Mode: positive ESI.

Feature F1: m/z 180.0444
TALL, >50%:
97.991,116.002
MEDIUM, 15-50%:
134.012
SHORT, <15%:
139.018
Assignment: Probably not a sample metabolite as such: calcium adduct ion, CaC6H10N3O+. (p = 0.90). RT 4.4 min.

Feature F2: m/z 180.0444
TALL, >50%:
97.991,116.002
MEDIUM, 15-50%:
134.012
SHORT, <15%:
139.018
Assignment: Probably not a sample metabolite as such: calcium adduct ion, CaC6H10N3O+. (p = 0.90). RT 3.8 min.

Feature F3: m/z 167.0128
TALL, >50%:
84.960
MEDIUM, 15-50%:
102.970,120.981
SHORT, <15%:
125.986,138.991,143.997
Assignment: Likely inorganic or metal-containing ion. (p = 0.80). RT 4.3 min.

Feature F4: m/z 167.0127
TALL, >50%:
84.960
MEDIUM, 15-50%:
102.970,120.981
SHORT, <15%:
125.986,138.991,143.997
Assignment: Likely inorganic or metal-containing ion. (p = 0.80). RT 3.9 min.

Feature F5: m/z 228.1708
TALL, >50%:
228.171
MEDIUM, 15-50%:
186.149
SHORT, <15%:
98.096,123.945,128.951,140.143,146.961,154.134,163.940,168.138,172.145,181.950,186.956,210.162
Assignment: Best ion formula, uncertain: C11H22N3O2+. This spectrum alone may not be enough to confirm it. (p = 0.71). RT 3.9 min.
Assigned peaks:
98.096: C6H12N+
140.143: C9H18N+ loss of C2H4N2O2
154.134: C8H16N3+ loss of C3H6O2
168.138: C10H18NO+ loss of CH4N2O
172.145: C8H18N3O+ loss of C3H4O
186.149: C10H20NO2+ loss of CH2N2
228.171: precursor

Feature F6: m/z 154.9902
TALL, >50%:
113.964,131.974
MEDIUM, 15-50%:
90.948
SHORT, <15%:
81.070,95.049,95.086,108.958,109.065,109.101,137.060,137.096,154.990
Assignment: Probably not a sample metabolite as such: iron adduct ion, FeC4H7N2O+. (p = 0.92). RT 4.3 min.

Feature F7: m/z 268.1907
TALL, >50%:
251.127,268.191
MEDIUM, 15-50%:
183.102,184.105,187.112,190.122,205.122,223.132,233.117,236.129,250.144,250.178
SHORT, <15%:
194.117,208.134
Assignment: Ion C15H26NO3+, likely [M+H]+ of C15H25NO3; structure open. (p = 0.77). RT 5.4 min.
Assigned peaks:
183.102: C10H15O3+ loss of C5H11N
187.112: C13H15O+ loss of C2H11NO2
190.122: C12H16NO+ loss of C3H10O2
194.117: C11H16NO2+ loss of C4H10O
205.122: C13H17O2+ loss of C2H9NO
208.134: C12H18NO2+ loss of C3H8O
223.132: C13H19O3+ loss of C2H7N
268.191: precursor

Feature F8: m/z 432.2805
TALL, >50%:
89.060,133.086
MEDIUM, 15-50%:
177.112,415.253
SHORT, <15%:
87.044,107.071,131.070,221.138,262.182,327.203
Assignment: [M+NH4]+ of C18H38O10, probably Nonaethylene glycol, OCCOCCOCCOCCOCCOCCOCCOCCOCCO. Likely class: Organooxygen compounds. (p = 0.88). RT 3.9 min.
Assigned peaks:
87.044: C4H7O2+
89.060: C4H9O2+ (piece *CCOCCO)
133.086: C6H13O3+ (piece *CCOCCOCCO)
177.112: C8H17O4+ (piece *CCOCCOCCOCCO)
221.138: C10H21O5+ (piece *CCOCCOCCOCCOCCO)
415.253: C18H39O10+ loss of NH3
Candidates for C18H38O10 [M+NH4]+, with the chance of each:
Nonaethylene glycol, OCCOCCOCCOCCOCCOCCOCCOCCOCCO (0.88)
something else (0.12)

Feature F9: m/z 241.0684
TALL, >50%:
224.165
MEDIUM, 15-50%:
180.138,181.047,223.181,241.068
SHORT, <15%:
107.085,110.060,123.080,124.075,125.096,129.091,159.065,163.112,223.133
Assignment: The ion is C9H14NaO6+. RT 5.1 min.

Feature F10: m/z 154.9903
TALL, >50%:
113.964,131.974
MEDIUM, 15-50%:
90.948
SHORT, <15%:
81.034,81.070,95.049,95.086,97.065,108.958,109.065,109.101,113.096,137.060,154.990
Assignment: Probably not a sample metabolite as such: iron adduct ion, FeC4H7N2O+. (p = 0.92). RT 5.2 min.

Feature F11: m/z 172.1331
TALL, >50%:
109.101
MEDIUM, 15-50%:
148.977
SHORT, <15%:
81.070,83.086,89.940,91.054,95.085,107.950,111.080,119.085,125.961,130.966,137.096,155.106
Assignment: Ion C9H18NO2+, likely [M+NH4]+ of C9H14O2; structure open. (p = 0.81). RT 4.2 min.
Assigned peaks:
81.070: C6H9+ loss of C3H9NO2
83.086: C6H11+ loss of C3H7NO2
95.085: C7H11+ loss of C2H7NO2
109.101: C8H13+ loss of CH5NO2
111.080: C7H11O+ loss of C2H7NO
119.085: C9H11+ loss of 2 H2O + NH3
137.096: C9H13O+ loss of H2O + NH3
155.106: C9H15O2+ loss of NH3

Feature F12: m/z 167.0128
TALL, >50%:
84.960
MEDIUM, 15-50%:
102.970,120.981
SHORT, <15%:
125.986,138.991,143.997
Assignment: Likely inorganic or metal-containing ion. (p = 0.80). RT 4.6 min.

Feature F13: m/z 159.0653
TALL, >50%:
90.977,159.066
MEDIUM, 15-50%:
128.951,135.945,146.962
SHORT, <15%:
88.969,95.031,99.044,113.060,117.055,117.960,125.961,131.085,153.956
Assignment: Best ion formula, uncertain: C7H11O4+. A better scan would help confirm this. Some main peaks are unassigned, so the spectrum may be mixed. RT 5.1 min.

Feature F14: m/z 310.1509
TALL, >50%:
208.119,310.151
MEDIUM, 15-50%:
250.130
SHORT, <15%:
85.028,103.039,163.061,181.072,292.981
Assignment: Best ion formula, uncertain: C13H20N5O4+. (p = 0.60). RT 4.2 min.
Assigned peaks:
181.072: C7H9N4O2+
208.119: C9H14N5O+
250.130: C11H16N5O2+ loss of C2H4O2
310.151: precursor

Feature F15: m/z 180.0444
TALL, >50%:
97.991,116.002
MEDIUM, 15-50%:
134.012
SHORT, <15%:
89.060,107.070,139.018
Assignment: Probably not a sample metabolite as such: calcium adduct ion, CaC6H10N3O+. (p = 0.90). RT 4.9 min.

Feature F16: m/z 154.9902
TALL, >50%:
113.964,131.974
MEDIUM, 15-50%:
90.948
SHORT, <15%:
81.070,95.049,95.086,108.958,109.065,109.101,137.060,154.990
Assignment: Probably not a sample metabolite as such: iron adduct ion, FeC4H7N2O+. (p = 0.92). RT 3.8 min.

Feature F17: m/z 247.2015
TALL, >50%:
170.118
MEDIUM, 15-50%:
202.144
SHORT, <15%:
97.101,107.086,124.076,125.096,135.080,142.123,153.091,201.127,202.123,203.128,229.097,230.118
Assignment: Neutral losses: C2H7N to 202.144. Low-mass fragments fit 125.096 C8H13O+, 97.101 C7H13+. Ranked ion formulas (unconfirmed): C12H27N2O3+ (63% of fragment height). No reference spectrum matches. RT 5.6 min.

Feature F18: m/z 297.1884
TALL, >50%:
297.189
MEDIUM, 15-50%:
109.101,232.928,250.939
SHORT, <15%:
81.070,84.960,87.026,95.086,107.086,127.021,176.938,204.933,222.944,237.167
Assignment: Neutral losses: C2H4O2 to 237.167. Low-mass fragments fit 109.101 C8H13+, 107.086 C8H11+, 95.086 C7H11+, 81.070 C6H9+. Formula: undetermined. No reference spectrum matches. RT 5.3 min.

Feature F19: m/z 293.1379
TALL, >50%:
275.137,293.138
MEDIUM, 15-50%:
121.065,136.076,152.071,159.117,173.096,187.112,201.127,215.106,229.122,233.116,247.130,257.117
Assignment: The ion is C16H21O5+. A better scan would help confirm this. (p = 0.98). RT 5.4 min.
Assigned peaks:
121.065: C8H9O+
159.117: C12H15+
173.096: C12H13O+
187.112: C13H15O+
201.127: C14H17O+ loss of C2H4O4
215.106: C14H15O2+ loss of C2H6O3
229.122: C15H17O2+ loss of CH2O2 + H2O
233.116: C14H17O3+ loss of C2H4O2
257.117: C16H17O3+ loss of 2 H2O
293.138: precursor

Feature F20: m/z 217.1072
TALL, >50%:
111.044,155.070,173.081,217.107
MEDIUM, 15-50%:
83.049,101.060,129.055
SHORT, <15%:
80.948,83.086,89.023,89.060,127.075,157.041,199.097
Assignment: [M+H]+ of C10H16O5; best candidate, uncertain: Lactone G (AA-DEG), O=C1CCCCC(=O)OCCOCCO1. (p = 0.62). RT 4.6 min.
Assigned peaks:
83.049: C5H7O+
89.060: C4H9O2+
101.060: C5H9O2+
111.044: C6H7O2+
127.075: C7H11O2+ loss of C3H6O3
129.055: C6H9O3+ loss of C4H8O2
155.070: C8H11O3+ loss of C2H6O2
173.081: C8H13O4+ loss of C2H4O
199.097: C10H15O4+ loss of H2O
217.107: precursor
Candidates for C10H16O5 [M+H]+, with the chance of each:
Lactone G (AA-DEG), O=C1CCCCC(=O)OCCOCCO1 (0.62)
something else (0.38)

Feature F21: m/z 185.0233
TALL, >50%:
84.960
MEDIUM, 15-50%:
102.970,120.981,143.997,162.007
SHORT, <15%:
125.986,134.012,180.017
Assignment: Probably not a sample metabolite as such: calcium adduct ion, CaC5H9N2O3+. (p = 0.93). RT 3.7 min.

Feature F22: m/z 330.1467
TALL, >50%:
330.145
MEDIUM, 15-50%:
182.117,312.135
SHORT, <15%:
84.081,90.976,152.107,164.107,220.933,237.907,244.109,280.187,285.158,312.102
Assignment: Neutral losses: H2O to 312.135. Low-mass fragments fit 164.107 C10H14NO+, 84.081 C5H10N+. Formula: undetermined. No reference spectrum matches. RT 4.0 min.

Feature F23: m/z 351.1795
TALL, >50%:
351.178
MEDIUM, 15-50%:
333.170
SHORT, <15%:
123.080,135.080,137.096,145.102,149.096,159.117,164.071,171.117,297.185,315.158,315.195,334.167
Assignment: Neutral losses: H2O to 333.170, 2 H2O to 315.158, C6H12O6 to 171.117. Low-mass fragments fit 171.117 C13H15+, 159.117 C12H15+, 149.096 C10H13O+, 145.102 C11H13+. Formula: undetermined. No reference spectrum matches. RT 5.4 min.

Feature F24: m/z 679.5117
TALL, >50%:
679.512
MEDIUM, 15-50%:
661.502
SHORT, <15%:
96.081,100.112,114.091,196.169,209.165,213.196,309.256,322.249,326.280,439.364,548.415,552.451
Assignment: Ion C36H67N6O6+, likely [M+H]+ of C36H66N6O6; structure open. (p = 0.82). RT 5.4 min.
Assigned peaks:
96.081: C6H10N+
100.112: C6H14N+
114.091: C6H12NO+
196.169: C12H22NO+
209.165: C12H21N2O+
213.196: C12H25N2O+
322.249: C18H32N3O2+
326.280: C18H36N3O2+
439.364: C24H47N4O3+
548.415: C30H54N5O4+
661.502: C36H65N6O5+ loss of H2O
679.512: precursor

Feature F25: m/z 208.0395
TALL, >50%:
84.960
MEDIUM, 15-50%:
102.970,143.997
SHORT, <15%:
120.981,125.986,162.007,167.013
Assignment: Probably not a sample metabolite as such: calcium adduct ion, CaC7H10N3O2+. (p = 0.80). RT 5.3 min.

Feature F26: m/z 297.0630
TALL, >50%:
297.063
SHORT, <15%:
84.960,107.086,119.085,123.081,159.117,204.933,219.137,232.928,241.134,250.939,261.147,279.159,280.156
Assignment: Likely inorganic or metal-containing ion. A better scan would help confirm this. (p = 0.78). RT 5.6 min.

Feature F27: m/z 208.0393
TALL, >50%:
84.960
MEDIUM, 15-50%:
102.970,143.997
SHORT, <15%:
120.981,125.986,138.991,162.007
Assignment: Probably not a sample metabolite as such: calcium adduct ion, CaC7H10N3O2+. (p = 0.80). RT 4.3 min.

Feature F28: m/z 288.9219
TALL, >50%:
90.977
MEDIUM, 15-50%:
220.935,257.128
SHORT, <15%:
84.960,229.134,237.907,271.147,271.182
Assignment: Likely inorganic or metal-containing ion. (p = 0.80). RT 3.7 min.

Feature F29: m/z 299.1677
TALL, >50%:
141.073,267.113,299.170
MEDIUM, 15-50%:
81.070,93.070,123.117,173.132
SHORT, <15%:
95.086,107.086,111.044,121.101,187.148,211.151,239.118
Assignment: Low-mass fragments fit 123.117 C9H15+, 121.101 C9H13+, 111.044 C6H7O2+, 107.086 C8H11+, 95.086 C7H11+, 93.070 C7H9+, 81.070 C6H9+. Formula: undetermined. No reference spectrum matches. RT 4.3 min.

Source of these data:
Source given for the study: environmental samples
Acquired on: Q Exactive
Study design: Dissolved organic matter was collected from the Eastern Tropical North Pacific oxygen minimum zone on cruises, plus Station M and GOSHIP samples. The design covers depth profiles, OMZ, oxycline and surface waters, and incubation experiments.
Sample: extract: solid phase extraction (PPL), methanol; method: C18 reverse phase, Q Exactive, positive ESI; setting: oxycline; material: dissolved organic matter from seawater (PPL extract)
Project: Lab ETNP 2017 and 2018
